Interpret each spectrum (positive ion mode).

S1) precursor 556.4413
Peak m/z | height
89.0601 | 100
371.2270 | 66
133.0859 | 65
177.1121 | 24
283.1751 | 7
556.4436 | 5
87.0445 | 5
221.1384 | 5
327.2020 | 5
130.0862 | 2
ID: Likely Octaethylene glycol monododecyl ether, CCCCCCCCCCCCOCCOCCOCCOCCOCCOCCOCCOCCO or a close isomer (C28H58O9, [M+NH4]+). Class: Organooxygen compounds. RT 7.4 min.
Peak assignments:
87.0445 C4H7O2+
89.0601 C4H9O2+
133.0859 C6H13O3+
177.1121 C8H17O4+
221.1384 C10H21O5+
283.1751 C12H27O7+
327.2020 C14H31O8+
371.2270 C16H35O9+
556.4436 C28H62NO9+ precursor
Chance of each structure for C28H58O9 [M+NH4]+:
Octaethylene glycol monododecyl ether, CCCCCCCCCCCCOCCOCCOCCOCCOCCOCCOCCOCCO (0.74)
not listed (0.26)

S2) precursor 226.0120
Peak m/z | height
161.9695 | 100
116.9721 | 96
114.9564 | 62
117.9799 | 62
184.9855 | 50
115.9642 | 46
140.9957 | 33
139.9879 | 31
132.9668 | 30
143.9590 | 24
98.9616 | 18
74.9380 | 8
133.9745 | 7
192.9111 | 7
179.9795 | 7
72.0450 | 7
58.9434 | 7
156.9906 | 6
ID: Likely inorganic or metal-containing ion. RT 7.4 min.

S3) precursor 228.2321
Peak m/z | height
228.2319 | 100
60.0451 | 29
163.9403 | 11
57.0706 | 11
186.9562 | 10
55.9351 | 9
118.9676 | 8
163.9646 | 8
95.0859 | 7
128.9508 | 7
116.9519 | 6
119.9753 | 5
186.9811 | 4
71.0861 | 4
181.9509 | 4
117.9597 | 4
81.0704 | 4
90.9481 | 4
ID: C14H30NO+; most likely C14H29NO as [M+H]+. No structure assigned. RT 7.4 min.

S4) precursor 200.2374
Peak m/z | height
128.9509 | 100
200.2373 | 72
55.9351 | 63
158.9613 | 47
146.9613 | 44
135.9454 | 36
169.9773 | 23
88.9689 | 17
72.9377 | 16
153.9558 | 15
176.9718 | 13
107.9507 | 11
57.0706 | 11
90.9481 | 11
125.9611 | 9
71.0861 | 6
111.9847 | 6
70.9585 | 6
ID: Ion formula probably C13H30N+. This spectrum alone may not be enough to confirm it. Some main peaks are unassigned, so the spectrum may be mixed. RT 7.4 min.

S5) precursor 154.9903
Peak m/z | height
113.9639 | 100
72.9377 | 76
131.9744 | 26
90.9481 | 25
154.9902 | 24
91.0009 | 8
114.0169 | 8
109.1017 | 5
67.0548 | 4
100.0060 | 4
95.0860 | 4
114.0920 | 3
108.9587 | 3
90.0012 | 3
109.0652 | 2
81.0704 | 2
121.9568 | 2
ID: Likely inorganic or metal-containing ion. RT 7.4 min.

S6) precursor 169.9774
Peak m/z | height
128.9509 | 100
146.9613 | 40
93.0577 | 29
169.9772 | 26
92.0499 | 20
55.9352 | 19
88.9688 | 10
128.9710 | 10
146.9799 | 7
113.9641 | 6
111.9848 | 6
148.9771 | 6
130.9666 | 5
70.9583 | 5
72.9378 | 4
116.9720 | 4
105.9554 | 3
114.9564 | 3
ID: Likely inorganic or metal-containing ion. RT 7.4 min.

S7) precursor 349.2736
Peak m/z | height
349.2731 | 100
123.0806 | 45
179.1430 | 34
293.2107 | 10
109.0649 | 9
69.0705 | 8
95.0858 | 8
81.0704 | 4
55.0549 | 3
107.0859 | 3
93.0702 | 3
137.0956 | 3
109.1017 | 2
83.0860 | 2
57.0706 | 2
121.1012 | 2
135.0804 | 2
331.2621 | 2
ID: Tentatively 12,15-Epoxy-13,14-dimethyleicosa-10,12,14-trienoic acid, CCCCCc1oc(C=CCCCCCCCCC(=O)O)c(C)c1C or a related isomer (C22H36O3, [M+H]+). Class: Fatty Acyls. RT 7.4 min.
Peak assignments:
55.0549 C4H7+
57.0706 C4H9+
69.0705 C5H9+
81.0704 C6H9+
83.0860 C6H11+
93.0702 C7H9+
95.0858 C7H11+
107.0859 C8H11+
109.0649 C7H9O+
109.1017 C8H13+
121.1012 C9H13+
123.0806 C8H11O+
135.0804 C9H11O+
137.0956 C9H13O+
179.1430 C12H19O+
293.2107 C18H29O3+
349.2731 C22H37O3+ precursor
Chance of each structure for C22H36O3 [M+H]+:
12,15-Epoxy-13,14-dimethyleicosa-10,12,14-trienoic acid, CCCCCc1oc(C=CCCCCCCCCC(=O)O)c(C)c1C (0.54)
not listed (0.46)

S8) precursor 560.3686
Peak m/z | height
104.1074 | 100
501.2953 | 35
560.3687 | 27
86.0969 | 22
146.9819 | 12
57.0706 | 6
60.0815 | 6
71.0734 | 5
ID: Tentatively the lipid LPC 19:0 (C27H56NO7P, [M+Na]+). RT 7.5 min.
Peak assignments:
57.0706 C4H9+
60.0815 C3H10N+
86.0969 C5H12N+
104.1074 C5H14NO+
146.9819 C2H5NaO4P+
501.2953 C24H47NaO7P+
560.3687 C27H56NNaO7P+ precursor

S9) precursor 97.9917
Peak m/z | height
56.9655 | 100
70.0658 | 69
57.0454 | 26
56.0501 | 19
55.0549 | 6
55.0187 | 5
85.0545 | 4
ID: No formula scored well. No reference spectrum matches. RT 7.5 min.

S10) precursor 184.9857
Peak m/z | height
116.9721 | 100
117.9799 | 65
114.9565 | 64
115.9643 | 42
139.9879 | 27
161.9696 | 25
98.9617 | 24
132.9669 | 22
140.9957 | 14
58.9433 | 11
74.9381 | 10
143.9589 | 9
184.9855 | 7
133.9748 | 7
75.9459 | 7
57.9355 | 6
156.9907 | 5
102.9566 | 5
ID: Likely inorganic or metal-containing ion. RT 7.5 min.

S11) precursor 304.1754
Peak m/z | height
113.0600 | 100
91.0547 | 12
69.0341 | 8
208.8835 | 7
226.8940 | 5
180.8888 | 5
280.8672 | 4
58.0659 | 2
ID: [M+NH4]+ of C14H22O6, probably C=C(C)C(=O)OCCOCCOCCOC(=O)C(=C)C. RT 7.5 min.
Peak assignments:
69.0341 C4H5O+ (piece *C(=O)C(=C)C)
91.0547 C7H7+
113.0600 C6H9O2+ (piece *CCOC(=O)C(=C)C)
Chance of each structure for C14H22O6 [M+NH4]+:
C=C(C)C(=O)OCCOCCOCCOC(=O)C(=C)C (0.74)
not listed (0.26)

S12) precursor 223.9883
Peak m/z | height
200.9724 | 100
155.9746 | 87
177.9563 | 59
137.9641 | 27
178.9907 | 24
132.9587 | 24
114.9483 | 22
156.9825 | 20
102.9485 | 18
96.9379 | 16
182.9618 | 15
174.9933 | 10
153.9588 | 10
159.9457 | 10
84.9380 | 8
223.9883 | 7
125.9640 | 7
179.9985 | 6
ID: Likely inorganic or metal-containing ion. RT 7.5 min.

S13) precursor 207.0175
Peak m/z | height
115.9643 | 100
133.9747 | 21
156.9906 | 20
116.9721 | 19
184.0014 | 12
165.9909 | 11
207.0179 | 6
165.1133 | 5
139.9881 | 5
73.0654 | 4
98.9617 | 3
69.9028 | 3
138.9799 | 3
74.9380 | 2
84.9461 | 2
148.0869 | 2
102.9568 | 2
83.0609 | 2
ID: Likely inorganic or metal-containing ion. RT 7.5 min.

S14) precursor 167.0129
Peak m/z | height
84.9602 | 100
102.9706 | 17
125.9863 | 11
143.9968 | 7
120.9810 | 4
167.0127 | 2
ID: Likely inorganic or metal-containing ion. RT 7.5 min.

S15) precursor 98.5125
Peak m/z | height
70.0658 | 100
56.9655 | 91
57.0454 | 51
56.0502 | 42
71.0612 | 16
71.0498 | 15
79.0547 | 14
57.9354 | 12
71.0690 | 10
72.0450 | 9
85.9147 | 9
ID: No formula scored well. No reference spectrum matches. RT 7.5 min.

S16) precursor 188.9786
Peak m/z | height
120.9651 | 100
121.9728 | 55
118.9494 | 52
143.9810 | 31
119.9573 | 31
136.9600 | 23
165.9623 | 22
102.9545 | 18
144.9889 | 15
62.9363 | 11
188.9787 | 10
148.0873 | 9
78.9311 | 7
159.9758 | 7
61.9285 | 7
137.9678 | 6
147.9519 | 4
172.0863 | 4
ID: Likely inorganic or metal-containing ion. RT 7.5 min.

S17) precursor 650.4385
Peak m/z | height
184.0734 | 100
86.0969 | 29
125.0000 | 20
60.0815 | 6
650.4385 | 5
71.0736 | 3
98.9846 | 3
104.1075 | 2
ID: Probably PC 25:1;O, C33H65NO9P, as [M]+. RT 7.6 min.
Peak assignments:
60.0815 C3H10N+
86.0969 C5H12N+
125.0000 C2H6O4P+
184.0734 C5H15NO4P+
650.4385 C33H65NO9P+ precursor

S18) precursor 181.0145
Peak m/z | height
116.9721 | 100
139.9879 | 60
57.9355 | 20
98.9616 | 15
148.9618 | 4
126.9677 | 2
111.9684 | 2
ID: Likely inorganic or metal-containing ion. RT 7.6 min.

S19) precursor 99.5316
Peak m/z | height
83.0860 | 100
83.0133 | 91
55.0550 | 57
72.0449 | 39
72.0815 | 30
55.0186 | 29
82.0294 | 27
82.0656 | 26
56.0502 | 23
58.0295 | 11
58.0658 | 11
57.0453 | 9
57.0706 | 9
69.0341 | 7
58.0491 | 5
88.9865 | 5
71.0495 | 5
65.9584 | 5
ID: No formula scored well. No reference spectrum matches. RT 7.6 min.

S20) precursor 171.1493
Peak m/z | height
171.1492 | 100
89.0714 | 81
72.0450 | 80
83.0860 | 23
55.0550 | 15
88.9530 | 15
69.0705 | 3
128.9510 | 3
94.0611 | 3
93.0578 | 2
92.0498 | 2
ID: Tentatively 3-Cyclohexyl-1,1-dimethylurea, CN(C)C(=O)NC1CCCCC1 (C9H18N2O, [M+H]+). RT 7.6 min.
Peak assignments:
55.0550 C4H7+
72.0450 C3H6NO+
83.0860 C6H11+
89.0714 C3H9N2O+
171.1492 C9H19N2O+ precursor
Chance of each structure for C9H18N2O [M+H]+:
3-Cyclohexyl-1,1-dimethylurea, CN(C)C(=O)NC1CCCCC1 (0.56)
not listed (0.44)

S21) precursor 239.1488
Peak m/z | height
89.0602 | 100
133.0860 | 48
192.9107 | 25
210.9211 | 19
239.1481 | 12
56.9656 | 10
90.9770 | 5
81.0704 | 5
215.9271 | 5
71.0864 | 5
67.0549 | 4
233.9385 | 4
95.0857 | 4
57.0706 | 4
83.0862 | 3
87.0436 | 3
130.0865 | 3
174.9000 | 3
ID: [M+H]+ of C10H22O6, probably pentaethylene glycol, OCCOCCOCCOCCOCCO. Class: Organooxygen compounds. RT 7.6 min.
Peak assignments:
67.0549 C5H7+
71.0864 C5H11+
81.0704 C6H9+
89.0602 C4H9O2+ (piece *CCOCCO)
95.0857 C7H11+
133.0860 C6H13O3+ (piece *CCOCCOCCO)
239.1481 C10H23O6+ precursor
Chance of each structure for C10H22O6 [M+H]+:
pentaethylene glycol, OCCOCCOCCOCCOCCO (0.89)
not listed (0.11)

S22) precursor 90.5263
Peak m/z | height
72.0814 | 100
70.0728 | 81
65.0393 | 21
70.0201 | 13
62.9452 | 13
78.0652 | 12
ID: No formula scored well. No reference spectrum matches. RT 7.6 min.

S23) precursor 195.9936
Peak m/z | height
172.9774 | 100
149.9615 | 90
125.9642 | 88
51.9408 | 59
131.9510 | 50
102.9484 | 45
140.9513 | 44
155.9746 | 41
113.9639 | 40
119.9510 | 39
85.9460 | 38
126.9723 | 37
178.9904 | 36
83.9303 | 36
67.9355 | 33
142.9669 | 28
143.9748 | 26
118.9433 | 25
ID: Likely inorganic or metal-containing ion. RT 7.6 min.

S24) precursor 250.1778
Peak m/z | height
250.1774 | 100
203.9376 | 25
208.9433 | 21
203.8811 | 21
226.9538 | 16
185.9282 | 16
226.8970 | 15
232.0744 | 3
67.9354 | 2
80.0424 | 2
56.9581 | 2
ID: Likely inorganic or metal-containing ion. RT 7.6 min.

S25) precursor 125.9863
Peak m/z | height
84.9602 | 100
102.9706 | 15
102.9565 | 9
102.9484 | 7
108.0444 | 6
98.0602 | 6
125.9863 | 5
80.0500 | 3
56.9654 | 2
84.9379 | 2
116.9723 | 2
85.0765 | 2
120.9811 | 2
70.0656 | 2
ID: Probably not a sample metabolite as such: calcium adduct ion, CaC3H4NO2+. RT 7.6 min.

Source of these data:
Mass spectrometer: Q Exactive
Method: polar C18, positive mode, Q Exactive
Run type: pooled QC
Data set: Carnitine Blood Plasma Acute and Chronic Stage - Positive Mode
